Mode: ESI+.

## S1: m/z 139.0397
m/z:43.0169, intensity:131, annotation:C2H3O+
m/z:55.0535, intensity:120, annotation:C4H7+
m/z:56.9638, intensity:398
m/z:68.9961, intensity:75, annotation:C3HO2+
m/z:69.0330, intensity:97, annotation:C4H5O+
m/z:74.9980, intensity:85
m/z:83.0480, intensity:196, annotation:C5H7O+
m/z:93.0323, intensity:159, annotation:C6H5O+
m/z:111.0431, intensity:979, annotation:C6H7O2+
m/z:139.0383, intensity:999, annotation:C7H7O3+ (precursor)
Ion C7H7O3+, likely [M+H]+ of C7H6O3; structure open. RT = 1.8 min.
Ranked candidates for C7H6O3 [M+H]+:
- O=c1ccc(O)ccc1O (in silico), p=0.08
- O=c1ccc(O)cc(O)c1 (in silico), p=0.07
- none of these, p=0.85

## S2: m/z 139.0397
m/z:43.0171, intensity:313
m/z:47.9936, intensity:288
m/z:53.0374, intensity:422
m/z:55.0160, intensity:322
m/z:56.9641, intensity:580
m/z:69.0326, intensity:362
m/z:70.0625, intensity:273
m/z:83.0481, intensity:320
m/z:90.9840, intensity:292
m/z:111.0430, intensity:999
Ion formula C7H7O3+; adduct and structure open. A better scan would help confirm this. RT = 1.9 min

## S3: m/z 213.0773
m/z:41.0373, intensity:93, annotation:C3H5+
m/z:43.0170, intensity:634, annotation:C2H3O+
m/z:55.0168, intensity:203, annotation:C3H3O+
m/z:55.0530, intensity:83, annotation:C4H7+
m/z:56.9638, intensity:51
m/z:68.9965, intensity:999, annotation:C3HO2+
m/z:71.0672, intensity:120
m/z:77.0378, intensity:93, annotation:C6H5+
m/z:111.0068, intensity:340, annotation:C5H3O3+
Ion C10H13O5+, likely [M+H]+ of C10H12O5; structure open. A better scan would help confirm this. RT = 1.9 min

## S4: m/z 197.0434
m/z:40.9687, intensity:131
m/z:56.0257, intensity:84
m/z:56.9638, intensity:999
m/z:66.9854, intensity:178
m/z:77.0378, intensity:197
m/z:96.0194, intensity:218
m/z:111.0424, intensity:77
Tentative composition C7H10NaO5+. A better scan would help confirm this. Some main peaks are unassigned, so the spectrum may be mixed. RT = 1.8 min

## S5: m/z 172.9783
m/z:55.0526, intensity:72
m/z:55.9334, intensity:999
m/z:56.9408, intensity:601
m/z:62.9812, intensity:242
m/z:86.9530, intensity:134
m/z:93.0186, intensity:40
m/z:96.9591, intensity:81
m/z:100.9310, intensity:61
Likely inorganic or metal-containing ion. RT = 2.0 min

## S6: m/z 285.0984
m/z:95.0484, intensity:256, annotation:C6H7O+
m/z:110.0686, intensity:207
m/z:112.0508, intensity:298
m/z:127.0376, intensity:404, annotation:C6H7O3+
m/z:155.0331, intensity:398, annotation:C7H7O4+
m/z:158.0582, intensity:231
m/z:165.0520, intensity:273
m/z:175.0748, intensity:999, annotation:C11H11O2+
m/z:203.0706, intensity:558
m/z:223.1199, intensity:220
Tentative composition C13H17O7+. RT = 2.1 min

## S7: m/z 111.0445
m/z:41.0239, intensity:282
m/z:43.0174, intensity:999, annotation:C2H3O+
m/z:53.0372, intensity:264, annotation:C4H5+
m/z:75.0233, intensity:148
Ion C6H7O2+, likely [M+H]+ of C6H6O2; structure open. RT = 1.8 min.
Ranked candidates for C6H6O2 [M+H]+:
- 5-Methylfurfural, Cc1ccc(C=O)o1, p=0.20
- none of these, p=0.80

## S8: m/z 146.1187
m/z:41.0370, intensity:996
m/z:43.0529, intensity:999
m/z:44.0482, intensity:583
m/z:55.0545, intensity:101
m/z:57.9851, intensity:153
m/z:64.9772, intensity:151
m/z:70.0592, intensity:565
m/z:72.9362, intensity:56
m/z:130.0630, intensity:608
Ion formula C7H16NO2+; adduct and structure open. Some main peaks are unassigned, so the spectrum may be mixed. RT = 1.9 min

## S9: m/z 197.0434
m/z:55.0524, intensity:268
m/z:65.0369, intensity:306
m/z:69.0311, intensity:281, annotation:C2H6NaO+
m/z:85.0374, intensity:220
m/z:85.9613, intensity:450
m/z:93.0322, intensity:342, annotation:C6H5O+
m/z:111.0428, intensity:999, annotation:C6H7O2+
m/z:122.0808, intensity:268
m/z:139.0379, intensity:600, annotation:C7H7O3+
m/z:150.9692, intensity:286
Tentative composition C7H10NaO5+. A better scan would help confirm this. RT = 1.8 min.
Ranked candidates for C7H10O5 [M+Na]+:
- shikimic acid, O=C(O)C1=CC(O)C(O)C(O)C1, p=0.24
- none of these, p=0.76

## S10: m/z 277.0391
m/z:83.0477, intensity:231, annotation:C5H7O+
m/z:93.0321, intensity:464, annotation:C6H5O+
m/z:97.0100, intensity:286, annotation:C5H5S+
m/z:111.0426, intensity:603, annotation:C6H7O2+
m/z:139.0206, intensity:305, annotation:C7H7OS+
m/z:139.0382, intensity:732, annotation:C7H7O3+
m/z:152.9991, intensity:999, annotation:C7H5O2S+
m/z:169.0319, intensity:495
m/z:171.0105, intensity:322, annotation:C7H7O3S+
m/z:213.0208, intensity:728, annotation:C9H9O4S+
Ion C10H13O7S+, likely [M+H]+ of C10H12O7S; structure open. RT = 1.8 min

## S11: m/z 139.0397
m/z:43.0174, intensity:184, annotation:C2H3O+
m/z:55.0534, intensity:612, annotation:C4H7+
m/z:56.9637, intensity:460
m/z:61.0003, intensity:107
m/z:65.0379, intensity:227, annotation:C5H5+
m/z:68.9962, intensity:101, annotation:C3HO2+
m/z:69.0328, intensity:80, annotation:C4H5O+
m/z:93.0323, intensity:154, annotation:C6H5O+
m/z:109.0270, intensity:99, annotation:C6H5O2+
m/z:111.0430, intensity:999, annotation:C6H7O2+
Ion C7H7O3+, likely [M+H]+ of C7H6O3; structure open. RT = 1.8 min.
Ranked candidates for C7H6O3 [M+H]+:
- 6-methyl-4-oxopyran-2-carbaldehyde, Cc1cc(=O)cc(C=O)o1, p=0.15
- 3-methyl-4-oxopyran-2-carbaldehyde, Cc1c(C=O)occc1=O, p=0.11
- 5-methyl-4-oxopyran-2-carbaldehyde, Cc1coc(C=O)cc1=O, p=0.08
- none of these, p=0.66

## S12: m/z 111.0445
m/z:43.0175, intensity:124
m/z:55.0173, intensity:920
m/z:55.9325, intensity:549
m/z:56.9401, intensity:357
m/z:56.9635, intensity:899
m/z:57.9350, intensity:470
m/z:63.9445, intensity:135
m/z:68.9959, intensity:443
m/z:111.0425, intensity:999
Ion C6H7O2+, likely [M+H]+ of C6H6O2; structure open. RT = 1.8 min

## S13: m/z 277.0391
m/z:93.0323, intensity:660, annotation:C6H5O+
m/z:99.0255, intensity:283, annotation:C5H7S+
m/z:111.0424, intensity:699, annotation:C6H7O2+
m/z:127.0191, intensity:311
m/z:139.0377, intensity:999, annotation:C7H7O3+
m/z:152.9988, intensity:390, annotation:C7H5O2S+
m/z:169.0314, intensity:357, annotation:C8H9O2S+
m/z:171.0106, intensity:298, annotation:C7H7O3S+
m/z:203.0361, intensity:290, annotation:C8H11O4S+
m/z:213.0199, intensity:686, annotation:C9H9O4S+
Ion C10H13O7S+, likely [M+H]+ of C10H12O7S; structure open. RT = 1.9 min

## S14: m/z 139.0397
m/z:43.0172, intensity:83, annotation:C2H3O+
m/z:55.0165, intensity:139, annotation:C3H3O+
m/z:55.0526, intensity:408
m/z:56.9638, intensity:298
m/z:69.0324, intensity:141, annotation:C4H5O+
m/z:83.0114, intensity:135, annotation:C4H3O2+
m/z:83.0481, intensity:268, annotation:C5H7O+
m/z:92.0247, intensity:81
m/z:111.0429, intensity:999, annotation:C6H7O2+
m/z:139.0377, intensity:813, annotation:C7H7O3+ (precursor)
Ion C7H7O3+, likely [M+H]+ of C7H6O3; structure open. RT = 1.8 min.
Ranked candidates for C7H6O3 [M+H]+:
- 6-methyl-4-oxopyran-2-carbaldehyde, Cc1cc(=O)cc(C=O)o1, p=0.15
- 3-methyl-4-oxopyran-2-carbaldehyde, Cc1c(C=O)occc1=O, p=0.11
- 5-methyl-4-oxopyran-2-carbaldehyde, Cc1coc(C=O)cc1=O, p=0.08
- none of these, p=0.66

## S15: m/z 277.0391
m/z:44.9784, intensity:759, annotation:CHS+
m/z:55.0160, intensity:372
m/z:55.0544, intensity:455, annotation:C4H7+
m/z:65.0377, intensity:474, annotation:C5H5+
m/z:83.0125, intensity:999, annotation:C4H3O2+
m/z:83.0478, intensity:941, annotation:C5H7O+
m/z:97.0094, intensity:499, annotation:C5H5S+
m/z:111.0425, intensity:431, annotation:C6H7O2+
m/z:125.0043, intensity:406, annotation:C6H5OS+
m/z:127.0369, intensity:448
Ion C10H13O7S+, likely [M+H]+ of C10H12O7S; structure open. A better scan would help confirm this. RT = 1.9 min

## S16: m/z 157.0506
m/z:41.0376, intensity:783, annotation:C3H5+
m/z:43.0169, intensity:903, annotation:C2H3O+
m/z:55.0176, intensity:889, annotation:C3H3O+
m/z:58.0623, intensity:267
m/z:58.0721, intensity:63
m/z:65.0358, intensity:569
m/z:67.0526, intensity:999
m/z:69.0332, intensity:398, annotation:C4H5O+
m/z:83.0477, intensity:581, annotation:C5H7O+
m/z:111.0428, intensity:53, annotation:C6H7O2+
Ion C7H9O4+, likely [M+H]+ of C7H8O4; structure open. RT = 2.0 min

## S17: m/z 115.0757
m/z:41.0373, intensity:999, annotation:C3H5+
m/z:43.0538, intensity:51, annotation:C3H7+
m/z:44.9960, intensity:162, annotation:CHO2+
m/z:45.0328, intensity:455, annotation:C2H5O+
m/z:55.0524, intensity:573
m/z:63.0220, intensity:55, annotation:C5H3+
m/z:92.9416, intensity:222
[M+H]+ of C6H10O2; a weak lead is Gamma-Caprolactone, CCC1CCC(=O)O1 or something close to it. RT = 2.0 min.
Ranked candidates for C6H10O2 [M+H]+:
- Gamma-Caprolactone, CCC1CCC(=O)O1, p=0.33
- Caprolactone, O=C1CCCCCO1, p=0.06
- Cyclopentanecarboxylic acid, O=C(O)C1CCCC1, p=0.04
- none of these, p=0.57

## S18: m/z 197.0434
m/z:95.0503, intensity:307
m/z:95.0831, intensity:450
m/z:109.9598, intensity:699
m/z:111.0427, intensity:561, annotation:C6H7O2+
m/z:139.0371, intensity:801, annotation:C7H7O3+
m/z:148.0596, intensity:359
m/z:153.0509, intensity:999, annotation:C6H10NaO3+
m/z:177.9860, intensity:53
m/z:179.0296, intensity:250, annotation:C7H8NaO4+
m/z:197.0428, intensity:270, annotation:C7H10NaO5+ (precursor)
Ion C7H10NaO5+, likely [M+Na]+ of C7H10O5; structure open. RT = 1.8 min.
Ranked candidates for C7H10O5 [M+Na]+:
- shikimic acid, O=C(O)C1=CC(O)C(O)C(O)C1, p=0.33
- none of these, p=0.67

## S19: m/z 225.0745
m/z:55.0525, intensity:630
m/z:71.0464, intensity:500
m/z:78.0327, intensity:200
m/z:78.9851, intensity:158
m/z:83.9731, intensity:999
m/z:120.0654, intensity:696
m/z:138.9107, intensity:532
Low-mass fragments fit 120.0654 C4H10NO3+, 78.0327 C5H4N+. RT = 2.1 min

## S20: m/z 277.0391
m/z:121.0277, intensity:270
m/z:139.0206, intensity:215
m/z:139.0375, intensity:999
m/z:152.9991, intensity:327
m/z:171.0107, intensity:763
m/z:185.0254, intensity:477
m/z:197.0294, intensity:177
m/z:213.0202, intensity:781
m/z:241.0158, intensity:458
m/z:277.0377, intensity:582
Precursor loses 2 H2O to 241.0158, CH2O2 + H2O to 213.0202. RT = 1.9 min

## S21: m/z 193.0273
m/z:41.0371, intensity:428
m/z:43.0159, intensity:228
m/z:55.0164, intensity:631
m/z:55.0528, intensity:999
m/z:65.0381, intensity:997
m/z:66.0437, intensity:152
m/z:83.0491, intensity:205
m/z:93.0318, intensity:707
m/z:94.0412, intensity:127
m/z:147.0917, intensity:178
Tentative composition C7H10ClO4+. A better scan would help confirm this. RT = 1.8 min

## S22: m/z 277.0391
m/z:55.0165, intensity:356, annotation:C3H3O+
m/z:55.0528, intensity:999, annotation:C4H7+
m/z:65.0380, intensity:676, annotation:C5H5+
m/z:66.0454, intensity:304
m/z:90.9830, intensity:254
m/z:93.0328, intensity:769, annotation:C6H5O+
m/z:97.0100, intensity:861, annotation:C5H5S+
m/z:111.0249, intensity:378, annotation:C6H7S+
m/z:111.0426, intensity:504, annotation:C6H7O2+
m/z:127.0211, intensity:363, annotation:C6H7OS+
Ion C10H13O7S+, likely [M+H]+ of C10H12O7S; structure open. A better scan would help confirm this. RT = 1.8 min

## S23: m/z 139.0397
m/z:40.9685, intensity:116
m/z:43.0176, intensity:80, annotation:C2H3O+
m/z:53.0375, intensity:306, annotation:C4H5+
m/z:55.0524, intensity:175
m/z:56.9640, intensity:999
m/z:57.0322, intensity:212, annotation:C3H5O+
m/z:64.0305, intensity:135, annotation:C5H4+•
m/z:65.0382, intensity:280, annotation:C5H5+
m/z:67.0170, intensity:307, annotation:C4H3O+
m/z:83.0477, intensity:103, annotation:C5H7O+
Ion C7H7O3+, likely [M+H]+ of C7H6O3; structure open. RT = 1.8 min.
Ranked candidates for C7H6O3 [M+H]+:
- 2,4-Dihydroxybenzaldehyde, O=Cc1ccc(O)cc1O, p=0.09
- 4-methyl-1H-furo[3,4-c]furan-3-one, Cc1occ2c1C(=O)OC2, p=0.09
- 3,6-dihydroxycyclohepta-2,4,6-trien-1-one, O=c1cc(O)ccc(O)c1, p=0.04
- none of these, p=0.78

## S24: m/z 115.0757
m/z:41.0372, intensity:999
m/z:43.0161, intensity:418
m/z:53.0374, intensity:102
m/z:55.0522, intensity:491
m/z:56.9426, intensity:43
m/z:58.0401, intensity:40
Ion formula C6H11O2+; adduct and structure open. A better scan would help confirm this. RT = 2.0 min

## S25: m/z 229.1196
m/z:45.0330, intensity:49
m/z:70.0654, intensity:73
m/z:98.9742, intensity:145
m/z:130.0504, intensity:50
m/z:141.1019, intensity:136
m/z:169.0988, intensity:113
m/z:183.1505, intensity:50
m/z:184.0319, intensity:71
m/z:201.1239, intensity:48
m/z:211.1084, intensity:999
Ion formula C10H17N2O4+; adduct and structure open. A better scan would help confirm this. RT = 2.1 min

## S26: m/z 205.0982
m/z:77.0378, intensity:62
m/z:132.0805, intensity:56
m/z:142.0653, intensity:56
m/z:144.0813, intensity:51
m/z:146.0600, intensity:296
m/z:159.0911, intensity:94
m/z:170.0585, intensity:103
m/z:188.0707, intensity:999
Ion formula C11H13N2O2+; adduct and structure open. A better scan would help confirm this. RT = 2.0 min

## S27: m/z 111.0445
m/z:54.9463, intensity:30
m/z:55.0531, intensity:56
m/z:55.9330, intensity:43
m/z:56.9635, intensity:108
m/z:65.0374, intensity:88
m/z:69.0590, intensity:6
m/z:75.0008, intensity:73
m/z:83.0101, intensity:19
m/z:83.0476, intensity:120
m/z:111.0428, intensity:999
Ion formula C6H7O2+; adduct and structure open. RT = 1.8 min

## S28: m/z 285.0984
m/z:45.0326, intensity:318, annotation:C2H5O+
m/z:79.0535, intensity:260, annotation:C6H7+
m/z:83.0112, intensity:999, annotation:C4H3O2+
m/z:91.0525, intensity:625
m/z:97.0266, intensity:409
m/z:97.9794, intensity:254
m/z:109.9784, intensity:330
m/z:111.0425, intensity:406, annotation:C6H7O2+
m/z:127.0370, intensity:386, annotation:C6H7O3+
m/z:147.0806, intensity:270
Tentative composition C13H17O7+. RT = 2.1 min

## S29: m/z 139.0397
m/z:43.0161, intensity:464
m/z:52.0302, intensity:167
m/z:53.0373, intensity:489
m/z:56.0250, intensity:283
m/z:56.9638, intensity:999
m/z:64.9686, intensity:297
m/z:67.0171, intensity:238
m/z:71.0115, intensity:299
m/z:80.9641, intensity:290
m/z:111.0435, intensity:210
Ion C7H7O3+, likely [M+H]+ of C7H6O3; structure open. Some main peaks are unassigned, so the spectrum may be mixed. RT = 1.8 min

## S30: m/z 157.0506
m/z:44.9938, intensity:491
m/z:53.0021, intensity:276, annotation:C3HO+
m/z:53.0374, intensity:561, annotation:C4H5+
m/z:54.9847, intensity:210
m/z:55.0523, intensity:279
m/z:65.0380, intensity:999, annotation:C5H5+
m/z:67.0168, intensity:246, annotation:C4H3O+
m/z:68.9960, intensity:586, annotation:C3HO2+
m/z:69.0307, intensity:195
m/z:71.0784, intensity:105
Ion C7H9O4+, likely [M+H]+ of C7H8O4; structure open. RT = 1.9 min

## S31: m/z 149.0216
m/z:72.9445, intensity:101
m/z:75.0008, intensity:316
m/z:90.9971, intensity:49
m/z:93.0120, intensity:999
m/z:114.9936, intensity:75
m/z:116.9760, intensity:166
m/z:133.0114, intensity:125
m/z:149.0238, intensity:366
Ion formula C6H6NaO3+; adduct and structure open. This ion alone may not settle the call. Some main peaks are unassigned, so the spectrum may be mixed. RT = 2.1 min

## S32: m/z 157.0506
m/z:43.0162, intensity:999
m/z:44.9908, intensity:211
m/z:53.0375, intensity:746, annotation:C4H5+
m/z:55.0173, intensity:151, annotation:C3H3O+
m/z:55.0530, intensity:852, annotation:C4H7+
m/z:56.9635, intensity:123
m/z:65.0380, intensity:491, annotation:C5H5+
m/z:68.9963, intensity:133, annotation:C3HO2+
m/z:71.0115, intensity:126, annotation:C3H3O2+
m/z:111.0434, intensity:541, annotation:C6H7O2+
Ion C7H9O4+, likely [M+H]+ of C7H8O4; structure open. RT = 1.8 min.
Ranked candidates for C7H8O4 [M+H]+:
- 2,5-bis(hydroxymethyl)pyran-4-one, O=c1cc(CO)occ1CO, p=0.24
- 3-hydroxy-2-(hydroxymethyl)-6-methylpyran-4-one, Cc1cc(=O)c(O)c(CO)o1, p=0.07
- Epoxydon, O=C1C(CO)=CC(O)C2OC12, p=0.04
- O=c1ccoc(CO)c1CO (in silico), p=0.04
- 3-hydroxy-6-(hydroxymethyl)-2-methylpyran-4-one, Cc1oc(CO)cc(=O)c1O, p=0.03
- none of these, p=0.58

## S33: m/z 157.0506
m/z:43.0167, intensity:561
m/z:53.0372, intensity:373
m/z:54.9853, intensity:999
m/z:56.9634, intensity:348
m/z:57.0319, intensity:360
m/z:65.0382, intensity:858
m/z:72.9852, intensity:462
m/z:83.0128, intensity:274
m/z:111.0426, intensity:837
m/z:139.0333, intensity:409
Ion C7H9O4+, likely [M+H]+ of C7H8O4; structure open. Some main peaks are unassigned, so the spectrum may be mixed. RT = 1.9 min

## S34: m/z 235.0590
m/z:40.9684, intensity:72
m/z:71.0492, intensity:46, annotation:C4H7O+
m/z:112.0365, intensity:40
m/z:114.9685, intensity:105
m/z:125.9641, intensity:24
m/z:177.0152, intensity:307, annotation:C7H6NaO4+
m/z:177.1343, intensity:59
m/z:216.9780, intensity:30
m/z:225.1222, intensity:29
m/z:235.0569, intensity:999, annotation:C10H12NaO5+ (precursor)
Tentative composition C10H12NaO5+. RT = 1.9 min

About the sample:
Sample origin: Aspergillus parvulus
Acquired on: 6545 Q-TOF LC/MS
Study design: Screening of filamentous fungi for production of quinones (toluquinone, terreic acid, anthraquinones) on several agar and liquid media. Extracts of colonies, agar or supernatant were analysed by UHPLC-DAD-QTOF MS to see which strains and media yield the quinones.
Sample: setting: agar plate screening; strain: IBT 22039; medium: potato dextrose agar
Title: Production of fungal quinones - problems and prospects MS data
Keywords: Penicillium, quinones, toluquinone, terreic acid, anthraquinones
MassIVE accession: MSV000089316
